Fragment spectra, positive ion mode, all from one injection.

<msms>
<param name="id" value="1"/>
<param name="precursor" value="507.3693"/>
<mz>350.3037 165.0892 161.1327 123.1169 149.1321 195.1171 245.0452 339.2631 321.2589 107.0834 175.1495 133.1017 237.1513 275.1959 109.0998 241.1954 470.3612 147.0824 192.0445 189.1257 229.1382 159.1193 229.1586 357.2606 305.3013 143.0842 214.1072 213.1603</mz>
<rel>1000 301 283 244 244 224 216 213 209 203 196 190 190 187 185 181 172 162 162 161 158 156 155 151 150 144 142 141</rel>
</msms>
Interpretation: Small ions: 161.1327 C12H17+, 149.1321 C11H17+, 123.1169 C9H15+. Retention 527 s.

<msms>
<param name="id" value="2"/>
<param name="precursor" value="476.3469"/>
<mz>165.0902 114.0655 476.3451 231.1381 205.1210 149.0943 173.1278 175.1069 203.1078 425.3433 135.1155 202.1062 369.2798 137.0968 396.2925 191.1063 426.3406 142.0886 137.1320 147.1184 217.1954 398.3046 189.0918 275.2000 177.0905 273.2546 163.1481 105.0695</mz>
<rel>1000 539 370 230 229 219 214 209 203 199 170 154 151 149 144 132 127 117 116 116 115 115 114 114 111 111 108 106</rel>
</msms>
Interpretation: Small ions: 163.1481 C12H19+, 137.1320 C10H17+, 114.0655 C4H8N3O+, 105.0695 C8H9+. Candidate ion formulas, none certain: C27H46N3O4+ (61% of fragment height). Retention 571 s.

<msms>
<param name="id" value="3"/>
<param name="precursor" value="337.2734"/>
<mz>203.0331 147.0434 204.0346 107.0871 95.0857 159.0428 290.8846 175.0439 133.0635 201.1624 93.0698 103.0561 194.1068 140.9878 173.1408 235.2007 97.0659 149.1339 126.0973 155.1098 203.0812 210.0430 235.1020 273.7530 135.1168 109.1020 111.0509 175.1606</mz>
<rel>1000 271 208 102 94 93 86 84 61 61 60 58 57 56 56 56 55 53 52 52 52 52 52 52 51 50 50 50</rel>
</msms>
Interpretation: Tentative composition C21H37O3+. Much of the strong signal is not assigned to this ion. Retention 652 s.

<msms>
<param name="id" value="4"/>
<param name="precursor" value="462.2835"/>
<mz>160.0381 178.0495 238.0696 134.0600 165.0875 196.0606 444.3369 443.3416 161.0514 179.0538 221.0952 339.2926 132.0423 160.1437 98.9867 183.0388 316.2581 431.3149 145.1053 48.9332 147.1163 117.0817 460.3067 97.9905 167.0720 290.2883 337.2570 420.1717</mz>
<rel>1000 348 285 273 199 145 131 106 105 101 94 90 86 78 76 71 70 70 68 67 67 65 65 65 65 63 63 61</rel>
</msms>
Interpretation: Small ions: 160.1437 C7H18N3O+, 147.1163 C11H15+. Retention 664 s.

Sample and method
Listed for the study as a whole: Homo sapiens, Rattus norvegicus
Acquired on: maXis
Preparation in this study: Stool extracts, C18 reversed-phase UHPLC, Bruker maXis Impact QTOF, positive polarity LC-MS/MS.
Material: stool
Method: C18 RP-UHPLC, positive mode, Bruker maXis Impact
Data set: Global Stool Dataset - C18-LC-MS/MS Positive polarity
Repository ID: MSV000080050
